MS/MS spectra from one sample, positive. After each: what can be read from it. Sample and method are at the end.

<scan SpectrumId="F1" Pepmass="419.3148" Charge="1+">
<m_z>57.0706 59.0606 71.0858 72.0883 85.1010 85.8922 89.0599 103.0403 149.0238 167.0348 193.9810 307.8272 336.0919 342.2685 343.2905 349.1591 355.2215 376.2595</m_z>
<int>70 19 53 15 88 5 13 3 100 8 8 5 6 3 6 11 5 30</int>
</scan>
Ranked ion formulas (unconfirmed): C26H43O4+ (53% of fragment height). Top candidate: [M+H]+ of C26H42O4. Under C26H43O4+: main product ions: 167.0348 C8H7O4+, 149.0238 C8H5O3+, 85.1010 C6H13+, 71.0858 C5H11+, 57.0706 C4H9+. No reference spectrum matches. Observed at 990 s.

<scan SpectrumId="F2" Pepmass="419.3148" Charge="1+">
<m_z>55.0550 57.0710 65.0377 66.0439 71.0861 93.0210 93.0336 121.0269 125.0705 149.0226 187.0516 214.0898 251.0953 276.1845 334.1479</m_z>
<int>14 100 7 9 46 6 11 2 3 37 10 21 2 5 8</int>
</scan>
Ion C26H43O4+, likely [M+H]+ of C26H42O4; structure open. Likely class: Benzene and substituted derivatives. This scan alone may not settle the call. Estimated probability 0.78. Observed at 981 s.
Peak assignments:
  93.0336 C6H5O+
  71.0861 C5H11+
  57.0710 C4H9+
  55.0550 C4H7+
Possible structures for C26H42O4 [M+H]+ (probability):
  Diisononyl phthalate, CC(C)CCCCCCOC(=O)c1ccccc1C(=O)OCCCCCCC(C)C: 0.10
  CC(C)CCCCCCCCOC(=O)c1ccccc1C(=O)OCCCCC(C)C: 0.06
  CCCC(C)(C)CCCOC(=O)c1ccccc1C(=O)OCCCC(C)CC(C)C: 0.04
  2-(16-methylheptadecoxycarbonyl)benzoic acid, CC(C)CCCCCCCCCCCCCCCOC(=O)c1ccccc1C(=O)O: 0.04
  Octyl decyl phthalate, CCCCCCCCCCOC(=O)c1ccccc1C(=O)OCCCCCCCC: 0.04
  something else: 0.72

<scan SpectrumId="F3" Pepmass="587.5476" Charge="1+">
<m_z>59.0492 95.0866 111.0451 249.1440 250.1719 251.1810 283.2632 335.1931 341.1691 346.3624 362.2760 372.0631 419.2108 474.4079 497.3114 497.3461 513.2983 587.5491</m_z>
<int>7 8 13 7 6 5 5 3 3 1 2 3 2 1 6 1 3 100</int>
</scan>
Ion formula probably C36H72N2NaO2+. This ion alone may not settle the call. Observed at 988 s.

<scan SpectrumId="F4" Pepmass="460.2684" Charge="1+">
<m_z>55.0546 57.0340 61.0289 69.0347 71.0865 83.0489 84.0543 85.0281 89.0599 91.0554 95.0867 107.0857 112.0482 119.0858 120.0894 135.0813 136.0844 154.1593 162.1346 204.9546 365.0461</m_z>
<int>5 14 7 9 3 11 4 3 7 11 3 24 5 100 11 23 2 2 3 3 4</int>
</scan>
The ion is C26H38NO6+. This scan alone may not settle the call. Estimated probability 0.91. Observed at 985 s.
Peak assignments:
  135.0813 C9H11O+
  119.0858 C9H11+
  107.0857 C8H11+
  83.0489 C5H7O+
  61.0289 C2H5O2+
  57.0340 C3H5O+
  55.0546 C4H7+

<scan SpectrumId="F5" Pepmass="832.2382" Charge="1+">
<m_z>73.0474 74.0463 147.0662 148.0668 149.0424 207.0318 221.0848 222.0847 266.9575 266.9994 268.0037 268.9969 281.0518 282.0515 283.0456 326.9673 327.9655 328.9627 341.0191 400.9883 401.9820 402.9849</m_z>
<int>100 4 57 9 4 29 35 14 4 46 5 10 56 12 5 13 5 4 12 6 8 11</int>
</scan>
Likely siloxane background ion. Estimated probability 0.95. Observed at 983 s.

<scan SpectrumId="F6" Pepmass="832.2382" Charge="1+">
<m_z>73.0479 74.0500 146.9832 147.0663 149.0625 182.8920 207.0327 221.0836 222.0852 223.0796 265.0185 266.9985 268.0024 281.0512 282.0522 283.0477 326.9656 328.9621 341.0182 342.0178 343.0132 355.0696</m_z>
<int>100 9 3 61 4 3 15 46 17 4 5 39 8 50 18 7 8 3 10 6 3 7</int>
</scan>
Likely siloxane background ion. Estimated probability 0.95. Observed at 986 s.

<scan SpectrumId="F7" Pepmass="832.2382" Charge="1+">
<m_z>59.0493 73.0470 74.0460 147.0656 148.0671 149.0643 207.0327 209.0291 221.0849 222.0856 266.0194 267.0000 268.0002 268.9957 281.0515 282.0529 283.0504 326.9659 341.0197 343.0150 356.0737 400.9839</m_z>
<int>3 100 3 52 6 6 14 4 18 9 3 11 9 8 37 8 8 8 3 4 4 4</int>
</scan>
Likely siloxane background ion. Estimated probability 0.95. Observed at 993 s.

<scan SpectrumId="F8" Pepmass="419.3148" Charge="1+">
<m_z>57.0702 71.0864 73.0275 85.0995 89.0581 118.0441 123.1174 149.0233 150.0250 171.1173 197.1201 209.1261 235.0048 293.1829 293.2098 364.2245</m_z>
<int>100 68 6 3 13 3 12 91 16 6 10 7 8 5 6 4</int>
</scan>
[M+H]+ of C26H42O4; a weak lead is Diisononyl phthalate, CC(C)CCCCCCOC(=O)c1ccccc1C(=O)OCCCCCCC(C)C or something close to it. Likely class: Benzene and substituted derivatives. This scan alone may not settle the call. Estimated probability 0.65. Observed at 993 s.
Peak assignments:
  171.1173 C13H15+
  149.0233 C8H5O3+
  123.1174 C9H15+
  71.0864 C5H11+
  57.0702 C4H9+
Possible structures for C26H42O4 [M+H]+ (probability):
  Diisononyl phthalate, CC(C)CCCCCCOC(=O)c1ccccc1C(=O)OCCCCCCC(C)C: 0.34
  Bis(3,5,5-trimethylhexyl) phthalate, CC(CCOC(=O)c1ccccc1C(=O)OCCC(C)CC(C)(C)C)CC(C)(C)C: 0.08
  CC(C)CCCCCCCOC(=O)c1ccccc1C(=O)OCCCCCC(C)C: 0.06
  Dinonyl phthalate, CCCCCCCCCOC(=O)c1ccccc1C(=O)OCCCCCCCCC: 0.03
  bis(2,6-dimethylheptyl) benzene-1,2-dicarboxylate, CC(C)CCCC(C)COC(=O)c1ccccc1C(=O)OCC(C)CCCC(C)C: 0.03
  something else: 0.46

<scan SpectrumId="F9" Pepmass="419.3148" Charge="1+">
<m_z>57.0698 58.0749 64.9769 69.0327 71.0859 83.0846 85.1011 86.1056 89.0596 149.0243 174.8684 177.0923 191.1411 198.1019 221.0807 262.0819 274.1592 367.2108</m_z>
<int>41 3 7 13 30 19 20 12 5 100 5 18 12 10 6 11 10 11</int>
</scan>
Ion C26H43O4+, likely [M+H]+ of C26H42O4; structure open. This scan alone may not settle the call. Estimated probability 0.84. Observed at 984 s.
Peak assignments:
  221.0807 C12H13O4+ (C14H30 lost)
  177.0923 C11H13O2+
  149.0243 C8H5O3+
  85.1011 C6H13+
  71.0859 C5H11+
  69.0327 C4H5O+
  57.0698 C4H9+
Possible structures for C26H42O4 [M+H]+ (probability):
  Diisononyl phthalate, CC(C)CCCCCCOC(=O)c1ccccc1C(=O)OCCCCCCC(C)C: 0.21
  Bis(3,5,5-trimethylhexyl) phthalate, CC(CCOC(=O)c1ccccc1C(=O)OCCC(C)CC(C)(C)C)CC(C)(C)C: 0.12
  bis(4,6-dimethylheptyl) benzene-1,2-dicarboxylate, CC(C)CC(C)CCCOC(=O)c1ccccc1C(=O)OCCCC(C)CC(C)C: 0.11
  CC(C)CCCCCCOC(=O)c1ccccc1C(=O)OCCC(C)CC(C)(C)C: 0.08
  bis(4,5,5-trimethylhexyl) benzene-1,2-dicarboxylate, CC(CCCOC(=O)c1ccccc1C(=O)OCCCC(C)C(C)(C)C)C(C)(C)C: 0.07
  something else: 0.41

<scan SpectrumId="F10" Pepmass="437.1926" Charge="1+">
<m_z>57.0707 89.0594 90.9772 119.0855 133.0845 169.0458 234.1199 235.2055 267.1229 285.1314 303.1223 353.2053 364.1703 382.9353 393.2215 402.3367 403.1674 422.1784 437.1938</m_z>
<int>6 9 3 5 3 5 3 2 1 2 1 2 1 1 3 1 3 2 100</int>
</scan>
Ion formula probably C24H30NaO6+. This scan alone may not settle the call. Estimated probability 0.72. Observed at 989 s.
Peak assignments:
  437.1938 precursor
  285.1314 C12H22NaO6+ (C12H8 lost)
  267.1229 C14H19O5+ (C10H11NaO lost)
  235.2055 C16H27O+
  119.0855 C9H11+
  57.0707 C4H9+

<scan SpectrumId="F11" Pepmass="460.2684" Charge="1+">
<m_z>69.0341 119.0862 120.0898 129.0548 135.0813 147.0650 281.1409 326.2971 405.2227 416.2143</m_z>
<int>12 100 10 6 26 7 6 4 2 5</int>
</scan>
The ion is C26H38NO6+. This scan alone may not settle the call. Estimated probability 0.91. Observed at 985 s.
Peak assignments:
  147.0650 C6H11O4+
  135.0813 C9H11O+
  129.0548 C6H9O3+
  119.0862 C9H11+
  69.0341 C4H5O+

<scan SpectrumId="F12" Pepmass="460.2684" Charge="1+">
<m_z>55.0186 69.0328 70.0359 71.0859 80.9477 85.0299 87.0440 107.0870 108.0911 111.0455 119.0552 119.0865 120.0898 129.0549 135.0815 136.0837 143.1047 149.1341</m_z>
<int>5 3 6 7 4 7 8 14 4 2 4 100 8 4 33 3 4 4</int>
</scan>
Ion formula probably C26H38NO6+. This scan alone may not settle the call. Estimated probability 0.80. Observed at 991 s.
Peak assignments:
  135.0815 C9H11O+
  119.0865 C9H11+
  87.0440 C4H7O2+
  71.0859 C5H11+
  55.0186 C3H3O+

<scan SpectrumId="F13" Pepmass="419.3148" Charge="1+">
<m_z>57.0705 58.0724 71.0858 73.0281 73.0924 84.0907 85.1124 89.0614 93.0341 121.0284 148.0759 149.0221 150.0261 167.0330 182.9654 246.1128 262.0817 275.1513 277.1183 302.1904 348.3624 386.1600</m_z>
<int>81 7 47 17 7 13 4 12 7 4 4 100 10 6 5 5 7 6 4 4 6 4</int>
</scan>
The ion is C26H43O4+. Likely class: Benzene and substituted derivatives. This scan alone may not settle the call. Estimated probability 0.98. Observed at 990 s.
Peak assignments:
  93.0341 C6H5O+
  73.0281 C3H5O2+
  71.0858 C5H11+
  57.0705 C4H9+

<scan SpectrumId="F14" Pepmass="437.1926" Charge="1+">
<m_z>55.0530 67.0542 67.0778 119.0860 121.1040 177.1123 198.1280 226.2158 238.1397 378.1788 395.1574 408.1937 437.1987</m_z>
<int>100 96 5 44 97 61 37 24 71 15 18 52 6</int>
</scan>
Ion formula probably C24H30NaO6+. This scan alone may not settle the call. Observed at 992 s.

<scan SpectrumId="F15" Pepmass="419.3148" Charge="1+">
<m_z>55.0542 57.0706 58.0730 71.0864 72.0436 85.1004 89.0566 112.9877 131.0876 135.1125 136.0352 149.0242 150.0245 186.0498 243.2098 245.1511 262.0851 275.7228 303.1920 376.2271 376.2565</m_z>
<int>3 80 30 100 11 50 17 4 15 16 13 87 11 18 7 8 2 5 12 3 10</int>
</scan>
Ion C26H43O4+, likely [M+H]+ of C26H42O4; structure open. This scan alone may not settle the call. Estimated probability 0.84. Observed at 981 s.
Peak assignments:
  149.0242 C8H5O3+
  112.9877 C4HO4+
  85.1004 C6H13+
  71.0864 C5H11+
  57.0706 C4H9+
Possible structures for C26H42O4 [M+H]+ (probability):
  Diisononyl phthalate, CC(C)CCCCCCOC(=O)c1ccccc1C(=O)OCCCCCCC(C)C: 0.21
  Bis(3,5,5-trimethylhexyl) phthalate, CC(CCOC(=O)c1ccccc1C(=O)OCCC(C)CC(C)(C)C)CC(C)(C)C: 0.12
  bis(4,6-dimethylheptyl) benzene-1,2-dicarboxylate, CC(C)CC(C)CCCOC(=O)c1ccccc1C(=O)OCCCC(C)CC(C)C: 0.11
  CC(C)CCCCCCOC(=O)c1ccccc1C(=O)OCCC(C)CC(C)(C)C: 0.08
  bis(4,5,5-trimethylhexyl) benzene-1,2-dicarboxylate, CC(CCCOC(=O)c1ccccc1C(=O)OCCCC(C)C(C)(C)C)C(C)(C)C: 0.07
  something else: 0.41

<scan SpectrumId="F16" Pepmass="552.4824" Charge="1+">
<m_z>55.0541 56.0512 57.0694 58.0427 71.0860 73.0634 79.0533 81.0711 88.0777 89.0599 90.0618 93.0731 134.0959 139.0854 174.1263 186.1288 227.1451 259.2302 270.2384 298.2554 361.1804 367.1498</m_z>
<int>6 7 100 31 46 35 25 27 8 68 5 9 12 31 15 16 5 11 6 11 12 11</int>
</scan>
Ion C30H66NO7+, likely [M+NH4]+ of C30H62O7; structure open. Estimated probability 0.74. Observed at 982 s.
Peak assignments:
  259.2302 C18H29N+•
  186.1288 C13H16N+
  71.0860 C5H11+
  57.0694 C4H9+
  55.0541 C4H7+
Possible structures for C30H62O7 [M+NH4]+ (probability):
  CCCCCCCCCCCCCCCCCCOCCOCCOCCOCCOCCOCCO: 0.38
  CCCCCCCCCCOCCOCCOCCOCCOCCOCCOCCCCCCCC: 0.04
  something else: 0.58

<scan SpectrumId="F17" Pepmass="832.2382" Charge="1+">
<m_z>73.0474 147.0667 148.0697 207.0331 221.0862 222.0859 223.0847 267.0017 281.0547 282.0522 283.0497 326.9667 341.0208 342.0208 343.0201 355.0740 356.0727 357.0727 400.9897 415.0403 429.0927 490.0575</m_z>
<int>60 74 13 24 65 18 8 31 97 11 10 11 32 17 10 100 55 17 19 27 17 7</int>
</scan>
Likely siloxane background ion. Estimated probability 0.95. Observed at 991 s.

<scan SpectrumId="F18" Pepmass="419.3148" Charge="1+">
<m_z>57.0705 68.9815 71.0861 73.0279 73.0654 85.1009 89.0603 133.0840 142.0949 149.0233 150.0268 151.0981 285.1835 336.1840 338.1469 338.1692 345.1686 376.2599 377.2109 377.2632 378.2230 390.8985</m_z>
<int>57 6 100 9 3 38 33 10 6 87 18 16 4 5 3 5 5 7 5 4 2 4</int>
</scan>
Ranked ion formulas (unconfirmed): C26H43O4+ (56% of fragment height). Top candidate: [M+H]+ of C26H42O4. Under C26H43O4+: assigned ions: 149.0233 C8H5O3+, 85.1009 C6H13+, 73.0279 C3H5O2+, 71.0861 C5H11+, 57.0705 C4H9+. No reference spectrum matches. Observed at 983 s.

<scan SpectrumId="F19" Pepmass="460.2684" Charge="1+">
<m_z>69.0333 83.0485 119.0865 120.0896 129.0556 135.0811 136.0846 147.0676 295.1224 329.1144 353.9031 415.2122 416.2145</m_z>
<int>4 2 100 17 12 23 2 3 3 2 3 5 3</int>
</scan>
Ion formula probably C26H38NO6+. This scan alone may not settle the call. Estimated probability 0.80. Observed at 991 s.
Peak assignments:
  415.2122 C24H31O6+ (C2H7N lost)
  135.0811 C9H11O+
  129.0556 C6H9O3+
  119.0865 C9H11+

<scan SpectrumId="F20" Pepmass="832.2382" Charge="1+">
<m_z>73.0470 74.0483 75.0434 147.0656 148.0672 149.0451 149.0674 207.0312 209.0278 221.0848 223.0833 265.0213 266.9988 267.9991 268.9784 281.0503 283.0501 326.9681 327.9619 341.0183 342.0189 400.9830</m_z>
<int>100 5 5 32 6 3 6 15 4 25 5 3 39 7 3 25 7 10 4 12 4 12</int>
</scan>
Likely siloxane background ion. Estimated probability 0.95. Observed at 987 s.

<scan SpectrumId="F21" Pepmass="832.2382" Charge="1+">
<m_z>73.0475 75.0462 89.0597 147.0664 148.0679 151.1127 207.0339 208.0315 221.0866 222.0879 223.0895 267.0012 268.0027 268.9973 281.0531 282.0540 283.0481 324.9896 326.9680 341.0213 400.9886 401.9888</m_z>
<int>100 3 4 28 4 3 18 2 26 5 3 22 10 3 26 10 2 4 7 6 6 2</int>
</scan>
Likely siloxane background ion. Estimated probability 0.95. Observed at 991 s.

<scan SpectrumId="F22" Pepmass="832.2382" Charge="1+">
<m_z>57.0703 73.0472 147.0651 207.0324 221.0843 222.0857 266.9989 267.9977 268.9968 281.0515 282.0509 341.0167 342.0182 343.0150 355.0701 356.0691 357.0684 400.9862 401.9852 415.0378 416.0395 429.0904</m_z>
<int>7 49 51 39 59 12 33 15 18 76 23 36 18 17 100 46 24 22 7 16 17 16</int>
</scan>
Small ions: 57.0703 C4H9+. No formula scored well. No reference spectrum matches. Observed at 993 s.

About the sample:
Sample origin: Tolypocladium inflatum
Acquired on: 6545 Q-TOF LC/MS
Preparation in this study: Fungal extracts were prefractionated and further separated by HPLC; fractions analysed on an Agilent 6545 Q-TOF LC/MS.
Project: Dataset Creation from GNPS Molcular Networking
